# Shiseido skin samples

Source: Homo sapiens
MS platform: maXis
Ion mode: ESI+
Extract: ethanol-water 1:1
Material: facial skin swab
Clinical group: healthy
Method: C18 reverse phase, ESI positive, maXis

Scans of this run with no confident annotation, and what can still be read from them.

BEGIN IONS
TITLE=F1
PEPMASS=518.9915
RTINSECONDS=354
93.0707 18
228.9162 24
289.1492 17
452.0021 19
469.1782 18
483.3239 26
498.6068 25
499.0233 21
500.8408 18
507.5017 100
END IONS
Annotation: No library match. Formula: undetermined. By mass alone: 93.0707 C7H9+.

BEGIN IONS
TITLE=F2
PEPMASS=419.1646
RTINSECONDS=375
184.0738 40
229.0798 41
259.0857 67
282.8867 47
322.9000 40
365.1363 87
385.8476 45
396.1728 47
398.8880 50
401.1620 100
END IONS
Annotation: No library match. Formula: undetermined. Precursor loses 3 H2O to 365.1363.

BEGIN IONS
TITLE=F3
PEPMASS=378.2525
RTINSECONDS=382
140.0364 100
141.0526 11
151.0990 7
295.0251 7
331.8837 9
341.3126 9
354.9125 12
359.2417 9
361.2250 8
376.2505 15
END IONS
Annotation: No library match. Tentative formulas, best first: C24H32N3O+, score 0.58. If right, neutral C24H31N3O, [M+H]+.

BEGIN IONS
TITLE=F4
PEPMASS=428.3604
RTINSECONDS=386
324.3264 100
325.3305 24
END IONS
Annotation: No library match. Formula: undetermined.

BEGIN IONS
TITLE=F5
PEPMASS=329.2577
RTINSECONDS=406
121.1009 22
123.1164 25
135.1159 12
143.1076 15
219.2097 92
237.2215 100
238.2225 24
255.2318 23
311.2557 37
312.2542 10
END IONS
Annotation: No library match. Formula: undetermined.

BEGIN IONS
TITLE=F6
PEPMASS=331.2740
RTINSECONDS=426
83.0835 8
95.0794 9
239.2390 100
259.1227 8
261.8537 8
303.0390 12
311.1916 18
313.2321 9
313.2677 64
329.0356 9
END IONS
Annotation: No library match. Tentative formulas, best first: C21H35N2O+, score 0.17.

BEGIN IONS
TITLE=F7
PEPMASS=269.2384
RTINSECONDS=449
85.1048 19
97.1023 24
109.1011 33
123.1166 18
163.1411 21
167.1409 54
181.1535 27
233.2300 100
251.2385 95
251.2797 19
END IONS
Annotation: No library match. Formula: undetermined.

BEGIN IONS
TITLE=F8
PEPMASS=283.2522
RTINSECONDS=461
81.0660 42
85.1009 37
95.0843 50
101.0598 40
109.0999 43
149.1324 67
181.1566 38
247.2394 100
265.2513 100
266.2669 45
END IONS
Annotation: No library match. Formula: undetermined.

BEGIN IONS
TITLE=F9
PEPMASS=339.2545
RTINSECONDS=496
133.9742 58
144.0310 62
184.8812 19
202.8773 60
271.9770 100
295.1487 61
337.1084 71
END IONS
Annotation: Best ion formula, uncertain: C18H36NaO4+. A better scan would help confirm this.

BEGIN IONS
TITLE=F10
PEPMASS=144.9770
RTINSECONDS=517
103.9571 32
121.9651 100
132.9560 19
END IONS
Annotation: Reads as inorganic or metal-containing ion. A better scan would help confirm this.

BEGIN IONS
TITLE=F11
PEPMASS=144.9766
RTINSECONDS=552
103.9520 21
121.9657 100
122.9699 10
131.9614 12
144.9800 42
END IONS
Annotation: Reads as inorganic or metal-containing ion.

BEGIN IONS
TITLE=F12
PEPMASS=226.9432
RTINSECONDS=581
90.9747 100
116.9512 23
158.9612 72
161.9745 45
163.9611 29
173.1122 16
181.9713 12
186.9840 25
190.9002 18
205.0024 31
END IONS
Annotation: Reads as inorganic or metal-containing ion. A better scan would help confirm this.

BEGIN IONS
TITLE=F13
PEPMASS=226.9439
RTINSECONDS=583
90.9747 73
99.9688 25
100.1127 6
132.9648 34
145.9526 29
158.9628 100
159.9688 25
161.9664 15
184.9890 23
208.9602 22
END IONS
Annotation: Reads as inorganic or metal-containing ion. A better scan would help confirm this.

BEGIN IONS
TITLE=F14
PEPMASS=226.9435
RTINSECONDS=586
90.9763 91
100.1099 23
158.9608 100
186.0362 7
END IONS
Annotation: Reads as inorganic or metal-containing ion. A better scan would help confirm this.

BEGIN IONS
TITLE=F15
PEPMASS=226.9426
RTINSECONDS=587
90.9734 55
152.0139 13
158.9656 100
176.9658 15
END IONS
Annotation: Reads as inorganic or metal-containing ion.
